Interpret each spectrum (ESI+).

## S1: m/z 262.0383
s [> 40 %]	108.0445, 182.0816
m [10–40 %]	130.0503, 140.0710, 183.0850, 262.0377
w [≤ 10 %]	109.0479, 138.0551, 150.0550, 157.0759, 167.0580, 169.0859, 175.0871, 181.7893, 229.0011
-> Ion C9H12NO6S+, likely [M+H]+ of C9H11NO6S; structure open. Likely class: Organic sulfuric acids and derivatives. A better scan would help confirm this. Retention 2.1 min.
Fragment ions: 108.0445 C6H6NO+ (C3H6O5S lost); 130.0503 C5H8NO3+ (C4H4O3S lost); 140.0710 C7H10NO2+ (C2H2O4S lost); 150.0550 C8H8NO2+ (CH4O4S lost); 182.0816 C9H12NO3+ (SO3 lost); 262.0377 C9H12NO6S+ precursor
Chance of each structure for C9H11NO6S [M+H]+: (4-acetamido-2-methoxyphenyl) hydrogen sulfate, COc1cc(NC(C)=O)ccc1OS(=O)(=O)O, p=0.30; COc1ccc(NC(C)=O)cc1OS(=O)(=O)O (in silico), p=0.06; not listed, p=0.64

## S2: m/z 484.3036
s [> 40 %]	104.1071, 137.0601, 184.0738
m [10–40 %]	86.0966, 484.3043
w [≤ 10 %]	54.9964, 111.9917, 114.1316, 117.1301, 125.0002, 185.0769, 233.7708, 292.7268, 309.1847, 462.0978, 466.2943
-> A weak lead: LPC 14:0;O, C22H46NO8P, [M+H]+. Retention 3.7 min.
Fragment ions: 86.0966 C5H12N+; 104.1071 C5H14NO+; 125.0002 C2H6O4P+; 137.0601 C8H9O2+; 184.0738 C5H15NO4P+; 466.2943 C22H45NO7P+ (H2O lost); 484.3043 C22H47NO8P+ precursor

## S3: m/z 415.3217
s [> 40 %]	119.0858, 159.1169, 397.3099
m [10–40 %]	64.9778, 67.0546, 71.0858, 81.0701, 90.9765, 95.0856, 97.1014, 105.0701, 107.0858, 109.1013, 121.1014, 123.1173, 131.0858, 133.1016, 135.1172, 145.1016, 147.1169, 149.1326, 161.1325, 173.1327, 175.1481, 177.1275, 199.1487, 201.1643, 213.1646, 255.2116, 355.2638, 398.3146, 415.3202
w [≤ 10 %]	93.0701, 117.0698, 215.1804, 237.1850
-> Likely trihydroxycholestanoic acid, CC(CCCC(C)C1CCC2C3C(O)CC4CC(O)CCC4(C)C3CC(O)C12C)C(=O)O or a close isomer (C27H46O5, [M+H-2H2O]+). Likely class: Steroids and steroid derivatives. Retention 5.1 min.
Fragment ions: 67.0546 C5H7+; 71.0858 C5H11+; 81.0701 C6H9+; 93.0701 C7H9+; 95.0856 C7H11+; 97.1014 C7H13+; 105.0701 C8H9+; 107.0858 C8H11+; 109.1013 C8H13+; 117.0698 C9H9+; 119.0858 C9H11+; 121.1014 C9H13+; 123.1173 C9H15+; 131.0858 C10H11+; 133.1016 C10H13+; 135.1172 C10H15+; 145.1016 C11H13+; 147.1169 C11H15+; 149.1326 C11H17+; 159.1169 C12H15+; 161.1325 C12H17+; 173.1327 C13H17+; 175.1481 C13H19+; 177.1275 C12H17O+; 199.1487 C15H19+; 201.1643 C15H21+; 213.1646 C16H21+; 215.1804 C16H23+; 237.1850 C15H25O2+ (C12H18O lost); 255.2116 C19H27+ (C8H16O3 lost); 355.2638 C24H35O2+ (C3H8O lost); 397.3099 C27H41O2+ (H2O lost); 415.3202 C27H43O3+ precursor
Chance of each structure for C27H46O5 [M+H-2H2O]+: trihydroxycholestanoic acid, CC(CCCC(C)C1CCC2C3C(O)CC4CC(O)CCC4(C)C3CC(O)C12C)C(=O)O, p=0.20; CC(CCCC(C)C1CC(O)C2C3C(O)CC4CC(O)CCC4(C)C3CCC12C)C(=O)O, p=0.06; CCC1C(O)C2C(CC(O)C3(C)C(C(C)CC(C)C(=O)O)CCC23)C2(C)CCC(O)CC12, p=0.04; not listed, p=0.70

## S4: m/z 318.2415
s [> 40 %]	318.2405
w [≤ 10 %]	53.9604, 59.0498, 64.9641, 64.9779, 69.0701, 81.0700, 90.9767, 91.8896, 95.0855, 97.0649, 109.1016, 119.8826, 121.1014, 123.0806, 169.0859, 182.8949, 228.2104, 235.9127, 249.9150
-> Ion formula C18H33NNaO2+; adduct and structure open. Another ion of the same compound would help confirm this. Retention 5.2 min.

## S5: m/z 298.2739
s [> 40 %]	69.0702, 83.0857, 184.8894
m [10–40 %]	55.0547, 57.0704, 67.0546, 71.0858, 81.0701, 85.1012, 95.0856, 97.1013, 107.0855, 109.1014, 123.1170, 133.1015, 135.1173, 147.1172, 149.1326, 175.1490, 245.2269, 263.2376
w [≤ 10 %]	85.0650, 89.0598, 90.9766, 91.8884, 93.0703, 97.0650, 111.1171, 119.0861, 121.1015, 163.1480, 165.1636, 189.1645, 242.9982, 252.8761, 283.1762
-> Ion formula C18H36NO2+; adduct and structure open. Retention 5.5 min.
Fragment ions: 55.0547 C4H7+; 57.0704 C4H9+; 67.0546 C5H7+; 69.0702 C5H9+; 71.0858 C5H11+; 81.0701 C6H9+; 83.0857 C6H11+; 85.0650 C5H9O+; 85.1012 C6H13+; 93.0703 C7H9+; 95.0856 C7H11+; 97.0650 C6H9O+; 97.1013 C7H13+; 107.0855 C8H11+ (C10H25NO2 lost); 109.1014 C8H13+ (C10H23NO2 lost); 111.1171 C8H15+ (C10H21NO2 lost); 119.0861 C9H11+ (C9H25NO2 lost); 121.1015 C9H13+ (C9H23NO2 lost); 123.1170 C9H15+ (C9H21NO2 lost); 133.1015 C10H13+ (C8H23NO2 lost); 135.1173 C10H15+ (C8H21NO2 lost); 147.1172 C11H15+ (C7H21NO2 lost); 149.1326 C11H17+ (C7H19NO2 lost); 163.1480 C12H19+ (C6H17NO2 lost); 165.1636 C12H21+ (C6H15NO2 lost); 245.2269 C18H29+ (2 H2O + NH3 lost); 263.2376 C18H31O+ (H2O + NH3 lost)

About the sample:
Organism or sample type: Homo sapiens
Mass spectrometer: Q Exactive
Study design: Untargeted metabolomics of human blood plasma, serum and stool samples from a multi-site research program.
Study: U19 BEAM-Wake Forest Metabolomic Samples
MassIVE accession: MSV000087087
